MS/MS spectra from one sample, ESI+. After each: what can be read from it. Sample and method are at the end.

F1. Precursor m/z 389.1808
83.048 ... 8.5 <C5H7O+>, 99.044 ... 12.1 <C5H7O2+>, 101.062 ... 16.7, 111.044 ... 29.8 <C6H7O2+>, 113.060 ... 10.8 <C6H9O2+>, 127.077 ... 10.7 <C7H11O2+>, 155.070 ... 100.0 <C8H11O3+>, 156.074 ... 8.4, 173.080 ... 28.4 <C8H13O4+>, 204.975 ... 8.4, 217.107 ... 11.7 <C10H17O5+>, 293.075 ... 8.4, 387.238 ... 7.6, 389.180 ... 12.4 <C18H29O9+ (precursor)>.
Interpretation: Tentatively 1,4,7,14,17-pentaoxacyclotricosane-8,13,18,23-tetrone, O=C1CCCCC(=O)OCCOC(=O)CCCCC(=O)OCCOCCO1 (C18H28O9, [M+H]+). This scan alone may not settle the call. Retention 3.9 min.
Chance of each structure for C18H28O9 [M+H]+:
- 1,4,7,14,17-pentaoxacyclotricosane-8,13,18,23-tetrone, O=C1CCCCC(=O)OCCOC(=O)CCCCC(=O)OCCOCCO1 (0.60)
- something else (0.40)

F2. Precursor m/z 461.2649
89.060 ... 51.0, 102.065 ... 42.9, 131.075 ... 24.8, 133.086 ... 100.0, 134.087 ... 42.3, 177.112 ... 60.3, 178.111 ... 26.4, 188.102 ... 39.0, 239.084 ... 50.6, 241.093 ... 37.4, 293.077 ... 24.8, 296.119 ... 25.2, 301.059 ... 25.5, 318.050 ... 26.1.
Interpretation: Low-mass fragments fit 102.065 C3H8N3O+, 89.060 C4H9O2+. Possible markers: 89.060 (polyethylene glycol unit). Retention 3.8 min.

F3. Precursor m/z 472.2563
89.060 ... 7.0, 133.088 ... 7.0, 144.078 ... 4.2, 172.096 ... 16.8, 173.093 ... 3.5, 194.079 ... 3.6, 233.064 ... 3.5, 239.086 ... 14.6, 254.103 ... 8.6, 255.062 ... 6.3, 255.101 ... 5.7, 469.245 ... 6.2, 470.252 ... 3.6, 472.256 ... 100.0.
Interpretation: Low-mass fragments fit 89.060 C4H9O2+. Possible markers: 89.060 (polyethylene glycol unit). Retention 3.8 min.

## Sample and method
Acquired on: maXis
Study design: Background analysis of catchall buccal swabs, run without human sample material, to characterise chemical background from the swab itself. Swab extracts and zero-volume injections were analysed by positive-mode LC-MS/MS.
Method: C18 reversed phase, positive mode, LC-MS/MS, maXis Impact
Run type: blank
Dataset: Swab background analysis of catchall buccal swabs
Keywords: Swab background
